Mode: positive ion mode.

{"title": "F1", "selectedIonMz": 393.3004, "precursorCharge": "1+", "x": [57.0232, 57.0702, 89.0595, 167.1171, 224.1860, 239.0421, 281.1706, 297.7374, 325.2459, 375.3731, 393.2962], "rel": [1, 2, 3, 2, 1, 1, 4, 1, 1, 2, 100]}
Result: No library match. No confident formula. Low-mass fragments fit 89.0595 C4H9O2+, 57.0702 C4H9+. Possible markers: 89.0595 (polyethylene glycol unit). Eluted at 262 s.

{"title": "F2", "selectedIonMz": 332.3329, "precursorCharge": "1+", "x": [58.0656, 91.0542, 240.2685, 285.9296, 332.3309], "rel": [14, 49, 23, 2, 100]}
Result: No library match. No confident formula. Low-mass fragments fit 91.0542 C7H7+, 58.0656 C3H8N+. Possible markers: 91.0542 (benzyl or tropylium). Eluted at 281 s.

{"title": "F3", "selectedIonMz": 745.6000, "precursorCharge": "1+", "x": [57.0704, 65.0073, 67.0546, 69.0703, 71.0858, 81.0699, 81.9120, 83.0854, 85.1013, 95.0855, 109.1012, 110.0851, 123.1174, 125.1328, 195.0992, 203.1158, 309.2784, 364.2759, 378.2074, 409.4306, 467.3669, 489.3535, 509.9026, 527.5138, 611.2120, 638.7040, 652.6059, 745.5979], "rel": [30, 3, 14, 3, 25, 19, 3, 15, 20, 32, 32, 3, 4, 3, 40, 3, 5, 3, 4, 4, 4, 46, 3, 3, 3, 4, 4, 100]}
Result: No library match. No confident formula. Low-mass fragments fit 125.1328 C9H17+, 123.1174 C9H15+, 109.1012 C8H13+, 95.0855 C7H11+, 85.1013 C6H13+, 83.0854 C6H11+, 81.0699 C6H9+, 71.0858 C5H11+, 69.0703 C5H9+, 67.0546 C5H7+, 57.0704 C4H9+. Eluted at 286 s.

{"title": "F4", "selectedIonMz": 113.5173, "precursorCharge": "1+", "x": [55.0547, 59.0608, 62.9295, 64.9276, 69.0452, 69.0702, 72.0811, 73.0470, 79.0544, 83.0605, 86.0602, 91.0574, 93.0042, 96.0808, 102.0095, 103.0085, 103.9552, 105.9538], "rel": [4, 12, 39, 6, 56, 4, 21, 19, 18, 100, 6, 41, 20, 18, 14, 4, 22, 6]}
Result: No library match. No confident formula. Eluted at 288 s.

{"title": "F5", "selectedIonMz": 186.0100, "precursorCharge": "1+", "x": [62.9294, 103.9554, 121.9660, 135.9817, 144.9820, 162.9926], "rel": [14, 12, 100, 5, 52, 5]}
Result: Likely inorganic or metal-containing ion. Estimated probability 0.80. Eluted at 304 s.

{"title": "F6", "selectedIonMz": 321.3167, "precursorCharge": "1+", "x": [55.0548, 57.0339, 57.0704, 67.0547, 69.0450, 69.0702, 71.0858, 81.0701, 83.0857, 85.1011, 93.0698, 95.0856, 97.1012, 99.0799, 107.0854, 109.1012, 111.1169, 121.1013, 123.1169, 125.1323, 135.1167, 137.1320, 149.1322, 184.9797, 299.0606, 303.3038, 304.3062, 321.3170], "rel": [19, 3, 22, 17, 3, 52, 12, 42, 51, 8, 6, 49, 48, 3, 8, 26, 22, 16, 16, 4, 21, 9, 7, 13, 7, 23, 3, 100], "assignment": ["C4H7+", "C3H5O+", "C4H9+", "C5H7+", "", "C5H9+", "C5H11+", "C6H9+", "C6H11+", "C6H13+", "C7H9+", "C7H11+", "C7H13+", "C6H11O+", "C8H11+", "C8H13+", "C8H15+", "C9H13+", "C9H15+", "C9H17+", "C10H15+", "C10H17+", "C11H17+", "", "", "C22H39+", "", "C22H41O+ precursor"]}
Result: Likely formula C22H42O2 ([M+H-H2O]+, ion C22H41O+). Estimated probability 0.85. Eluted at 309 s.

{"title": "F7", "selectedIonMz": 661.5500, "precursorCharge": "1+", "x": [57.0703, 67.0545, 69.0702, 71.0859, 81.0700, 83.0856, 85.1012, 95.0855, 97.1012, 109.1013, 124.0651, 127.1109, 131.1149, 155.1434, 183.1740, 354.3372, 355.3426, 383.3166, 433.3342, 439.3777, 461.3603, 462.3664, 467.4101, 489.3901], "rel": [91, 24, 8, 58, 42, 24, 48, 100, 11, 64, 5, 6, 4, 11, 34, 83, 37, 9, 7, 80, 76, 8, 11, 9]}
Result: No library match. Formula candidates: C40H73N2O5+ (score 0.31, explains 83%). Low-mass fragments fit 155.1434 C10H19O+, 109.1013 C8H13+, 97.1012 C7H13+, 95.0855 C7H11+, 85.1012 C6H13+, 83.0856 C6H11+, 81.0700 C6H9+, 71.0859 C5H11+, 69.0702 C5H9+, 67.0545 C5H7+, 57.0703 C4H9+. Eluted at 318 s.

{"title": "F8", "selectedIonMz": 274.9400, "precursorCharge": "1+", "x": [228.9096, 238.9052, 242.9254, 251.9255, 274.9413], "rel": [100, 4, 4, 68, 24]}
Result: Likely inorganic or metal-containing ion. Estimated probability 0.80. Eluted at 322 s.

{"title": "F9", "selectedIonMz": 338.3417, "precursorCharge": "1+", "x": [55.0548, 57.0704, 67.0546, 69.0702, 71.0858, 81.0701, 83.0857, 85.1013, 93.0700, 95.0856, 97.0648, 97.1012, 100.0758, 107.0856, 109.1012, 111.0805, 111.1168, 114.0914, 121.1012, 123.1168, 125.0962, 128.1070, 135.1168, 149.1326, 163.1482, 303.3042, 321.3151, 338.3416], "rel": [27, 61, 20, 82, 45, 49, 86, 24, 18, 55, 23, 82, 26, 22, 37, 22, 40, 26, 33, 17, 17, 19, 43, 28, 18, 41, 44, 100], "assignment": ["C4H7+", "C4H9+", "C5H7+", "C5H9+", "C5H11+", "C6H9+", "C6H11+", "C6H13+", "C7H9+", "C7H11+", "C6H9O+", "C7H13+", "C5H10NO+", "C8H11+", "C8H13+", "C7H11O+", "C8H15+", "C6H12NO+", "C9H13+", "C9H15+", "C8H13O+", "C7H14NO+", "C10H15+", "C11H17+", "C12H19+", "C22H39+", "C22H41O+", "C22H44NO+ precursor"]}
Result: Likely formula C22H43NO ([M+H]+, ion C22H44NO+). Likely class: Fatty Acyls. Estimated probability 0.95. Eluted at 328 s.

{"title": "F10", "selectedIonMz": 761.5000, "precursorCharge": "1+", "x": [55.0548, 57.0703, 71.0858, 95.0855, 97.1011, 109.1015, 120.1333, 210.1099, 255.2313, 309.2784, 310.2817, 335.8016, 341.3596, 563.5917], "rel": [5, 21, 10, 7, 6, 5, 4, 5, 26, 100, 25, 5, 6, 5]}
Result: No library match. No confident formula. Low-mass fragments fit 97.1011 C7H13+, 95.0855 C7H11+, 71.0858 C5H11+, 57.0703 C4H9+. Eluted at 331 s.

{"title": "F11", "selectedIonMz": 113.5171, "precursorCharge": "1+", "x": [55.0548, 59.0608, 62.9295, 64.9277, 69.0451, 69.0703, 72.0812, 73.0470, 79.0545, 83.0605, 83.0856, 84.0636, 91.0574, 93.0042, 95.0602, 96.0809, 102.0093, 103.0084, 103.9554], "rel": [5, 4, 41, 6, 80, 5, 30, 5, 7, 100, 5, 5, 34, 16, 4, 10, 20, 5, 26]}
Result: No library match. No confident formula. Eluted at 332 s.

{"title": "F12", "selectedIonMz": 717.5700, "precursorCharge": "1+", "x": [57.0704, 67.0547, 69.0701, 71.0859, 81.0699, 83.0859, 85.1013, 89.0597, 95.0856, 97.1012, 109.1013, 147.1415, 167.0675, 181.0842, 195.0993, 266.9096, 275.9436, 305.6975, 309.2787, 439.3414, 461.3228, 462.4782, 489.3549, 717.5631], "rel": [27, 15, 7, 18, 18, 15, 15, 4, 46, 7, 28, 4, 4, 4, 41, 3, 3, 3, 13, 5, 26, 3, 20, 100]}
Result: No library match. No confident formula. Low-mass fragments fit 109.1013 C8H13+, 97.1012 C7H13+, 95.0856 C7H11+, 89.0597 C4H9O2+, 85.1013 C6H13+, 83.0859 C6H11+, 81.0699 C6H9+, 71.0859 C5H11+, 69.0701 C5H9+, 67.0547 C5H7+, 57.0704 C4H9+. Eluted at 333 s.

{"title": "F13", "selectedIonMz": 430.3890, "precursorCharge": "1+", "x": [90.9767, 158.9642, 226.9516, 311.2940, 312.2975, 430.3895], "rel": [16, 11, 7, 100, 13, 20], "assignment": ["", "", "", "C20H39O2+", "", "C25H52NO4+ precursor"]}
Result: [M]+ of C25H52NO4; a weak lead is bis(2-hydroxyethyl)-methyl-(2-octadecanoyloxyethyl)azanium, CCCCCCCCCCCCCCCCCC(=O)OCC[N+](C)(CCO)CCO or something close to it. Estimated probability 0.51. Eluted at 337 s.
Candidates, with the chance of each: bis(2-hydroxyethyl)-methyl-(2-octadecanoyloxyethyl)azanium, CCCCCCCCCCCCCCCCCC(=O)OCC[N+](C)(CCO)CCO as [M]+ (35%); 2-(2-prop-2-enoxyethoxy)ethyl octadecanoate, C=CCOCCOCCOC(=O)CCCCCCCCCCCCCCCCC as [M+NH4]+ (4%); 2-[2-[2-(methylamino)ethoxy]ethoxy]ethyl octadecanoate, CCCCCCCCCCCCCCCCCC(=O)OCCOCCOCCNC as [M+H]+ (3%); other (58%)

{"title": "F14", "selectedIonMz": 369.3841, "precursorCharge": "1+", "x": [324.3260, 325.3292, 369.3837], "rel": [100, 9, 53], "assignment": ["C21H42NO+", "", "C23H49N2O+ precursor"]}
Result: [M+H]+ of C23H48N2O; a weak lead is Stearamidopropyl dimethylamine, CCCCCCCCCCCCCCCCCC(=O)NCCCN(C)C or something close to it. Likely class: Fatty Acyls. Estimated probability 0.52. Eluted at 351 s.
Candidates for C23H48N2O [M+H]+, with the chance of each: Stearamidopropyl dimethylamine, CCCCCCCCCCCCCCCCCC(=O)NCCCN(C)C (46%); N-[3-(dimethylamino)propyl]-16-methylheptadecanamide, CC(C)CCCCCCCCCCCCCCC(=O)NCCCN(C)C (3%); other (51%)

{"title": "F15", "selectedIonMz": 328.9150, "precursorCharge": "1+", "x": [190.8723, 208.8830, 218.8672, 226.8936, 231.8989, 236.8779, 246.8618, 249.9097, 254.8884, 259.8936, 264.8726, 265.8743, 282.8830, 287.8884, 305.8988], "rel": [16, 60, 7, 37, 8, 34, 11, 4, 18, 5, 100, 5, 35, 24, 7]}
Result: Likely inorganic or metal-containing ion. Estimated probability 0.80. Eluted at 353 s.

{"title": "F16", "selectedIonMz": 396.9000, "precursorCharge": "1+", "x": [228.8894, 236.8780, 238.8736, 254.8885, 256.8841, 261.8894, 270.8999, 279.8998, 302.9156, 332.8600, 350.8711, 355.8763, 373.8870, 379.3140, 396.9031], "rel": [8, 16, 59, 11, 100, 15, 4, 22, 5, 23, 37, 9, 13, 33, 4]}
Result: Likely inorganic or metal-containing ion. Estimated probability 0.80. Eluted at 355 s.

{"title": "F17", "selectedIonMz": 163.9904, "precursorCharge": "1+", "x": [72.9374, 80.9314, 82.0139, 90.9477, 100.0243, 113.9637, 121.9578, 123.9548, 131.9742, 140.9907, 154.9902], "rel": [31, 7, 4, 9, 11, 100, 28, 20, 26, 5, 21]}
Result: Likely inorganic or metal-containing ion. Estimated probability 0.80. Eluted at 355 s.

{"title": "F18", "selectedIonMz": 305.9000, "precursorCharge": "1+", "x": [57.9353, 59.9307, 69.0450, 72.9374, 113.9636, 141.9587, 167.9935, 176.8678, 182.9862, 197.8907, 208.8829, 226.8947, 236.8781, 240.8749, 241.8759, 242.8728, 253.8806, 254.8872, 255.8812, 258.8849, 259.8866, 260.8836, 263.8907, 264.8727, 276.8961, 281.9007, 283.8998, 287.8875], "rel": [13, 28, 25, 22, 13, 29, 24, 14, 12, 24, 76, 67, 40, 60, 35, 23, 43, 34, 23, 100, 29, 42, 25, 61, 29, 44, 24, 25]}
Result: Likely inorganic or metal-containing ion. Estimated probability 0.65. Eluted at 356 s.

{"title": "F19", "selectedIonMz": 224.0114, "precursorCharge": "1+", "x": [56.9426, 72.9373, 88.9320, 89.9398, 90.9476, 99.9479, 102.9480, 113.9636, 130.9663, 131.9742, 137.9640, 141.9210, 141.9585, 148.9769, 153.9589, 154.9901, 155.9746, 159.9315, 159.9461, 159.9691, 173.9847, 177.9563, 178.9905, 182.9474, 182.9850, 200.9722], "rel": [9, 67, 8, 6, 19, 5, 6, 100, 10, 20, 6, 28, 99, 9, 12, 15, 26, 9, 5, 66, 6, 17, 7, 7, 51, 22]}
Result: Likely inorganic or metal-containing ion. Estimated probability 0.80. Eluted at 356 s.

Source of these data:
Instrument: Q Exactive
This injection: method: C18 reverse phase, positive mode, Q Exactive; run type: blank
Data set: ONR Primary - plasma
